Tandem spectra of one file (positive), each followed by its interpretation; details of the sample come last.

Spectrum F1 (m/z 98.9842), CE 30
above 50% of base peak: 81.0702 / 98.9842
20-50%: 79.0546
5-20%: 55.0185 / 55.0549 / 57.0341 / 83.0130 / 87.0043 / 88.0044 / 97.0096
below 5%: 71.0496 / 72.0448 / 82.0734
Unassigned. The spectrum may be mixed. It comes off at 8.7 min.

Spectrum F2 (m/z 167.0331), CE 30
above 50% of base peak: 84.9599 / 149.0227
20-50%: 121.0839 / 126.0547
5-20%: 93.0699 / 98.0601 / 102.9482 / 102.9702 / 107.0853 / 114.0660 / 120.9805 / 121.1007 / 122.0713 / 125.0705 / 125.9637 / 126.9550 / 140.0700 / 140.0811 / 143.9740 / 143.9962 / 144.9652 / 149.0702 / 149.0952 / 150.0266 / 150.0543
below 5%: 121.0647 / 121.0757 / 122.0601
C8H7O4+; most likely C8H6O4 as [M+H]+. No structure assigned. Some main peaks are unassigned, so the spectrum may be mixed. It comes off at 8.7 min.

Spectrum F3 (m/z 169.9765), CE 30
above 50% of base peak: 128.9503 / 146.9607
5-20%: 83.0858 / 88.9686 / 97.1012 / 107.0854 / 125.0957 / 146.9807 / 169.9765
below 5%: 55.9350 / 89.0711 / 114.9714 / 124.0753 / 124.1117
Likely inorganic or metal-containing ion. Estimated probability 0.80. It comes off at 8.8 min.

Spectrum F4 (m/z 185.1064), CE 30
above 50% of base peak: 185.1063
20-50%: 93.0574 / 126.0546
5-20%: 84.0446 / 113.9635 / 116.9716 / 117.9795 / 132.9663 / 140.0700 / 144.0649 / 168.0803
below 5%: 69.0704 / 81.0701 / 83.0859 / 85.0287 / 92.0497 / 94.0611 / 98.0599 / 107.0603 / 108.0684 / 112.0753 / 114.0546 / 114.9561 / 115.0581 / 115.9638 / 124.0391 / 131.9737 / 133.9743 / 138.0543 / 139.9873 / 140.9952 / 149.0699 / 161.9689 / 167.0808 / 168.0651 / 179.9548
Assigned ions: 168.0803 C12H10N+, 107.0603 C6H7N2+. The ion is C12H13N2+. It comes off at 8.8 min.

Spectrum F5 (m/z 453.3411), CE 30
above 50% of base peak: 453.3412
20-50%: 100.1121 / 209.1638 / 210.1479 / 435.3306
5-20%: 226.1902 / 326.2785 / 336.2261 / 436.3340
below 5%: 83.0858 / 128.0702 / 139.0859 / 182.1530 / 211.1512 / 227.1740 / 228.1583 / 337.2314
Fragment formulas: 226.1902 C12H24N3O+, 210.1479 C12H20NO2+, 209.1638 C12H21N2O+, 100.1121 C6H14N+. The ion is C24H45N4O4+. Class: Lactams. Estimated probability 1.00. It comes off at 8.8 min.

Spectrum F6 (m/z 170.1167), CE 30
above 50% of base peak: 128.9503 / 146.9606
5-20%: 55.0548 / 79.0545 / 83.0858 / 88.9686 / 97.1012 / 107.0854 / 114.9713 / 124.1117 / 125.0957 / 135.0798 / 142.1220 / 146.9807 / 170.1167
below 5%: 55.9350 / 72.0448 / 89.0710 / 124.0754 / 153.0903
Peaks explained: 125.0957 C8H13O+, 97.1012 C7H13+. The ion is C9H16NO2+. Some main peaks are unassigned, so the spectrum may be mixed. The spectrum may be mixed. It comes off at 8.8 min.

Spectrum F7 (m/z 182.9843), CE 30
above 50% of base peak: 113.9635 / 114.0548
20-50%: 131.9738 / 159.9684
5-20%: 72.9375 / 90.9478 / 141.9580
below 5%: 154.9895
Likely inorganic or metal-containing ion. Estimated probability 0.80. It comes off at 8.8 min.

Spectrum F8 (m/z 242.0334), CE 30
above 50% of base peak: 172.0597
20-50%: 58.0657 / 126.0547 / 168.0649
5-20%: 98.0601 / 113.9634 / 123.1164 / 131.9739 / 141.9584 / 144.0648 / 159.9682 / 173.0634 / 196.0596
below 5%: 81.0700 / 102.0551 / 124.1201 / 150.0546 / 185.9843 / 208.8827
Small ions: 168.0649 C8H10NO3+, 144.0648 C6H10NO3+, 126.0547 C6H8NO2+. It comes off at 8.9 min.

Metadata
Species: Homo sapiens
Time: 72 h pyruvate deprivation
Strain: RKO
Material: colorectal cancer cells
Genotype: SIRT3 knockdown (shSIRT3)
Treatment: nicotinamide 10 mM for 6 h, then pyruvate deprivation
Method: positive mode, HSS T3 reversed phase
Study: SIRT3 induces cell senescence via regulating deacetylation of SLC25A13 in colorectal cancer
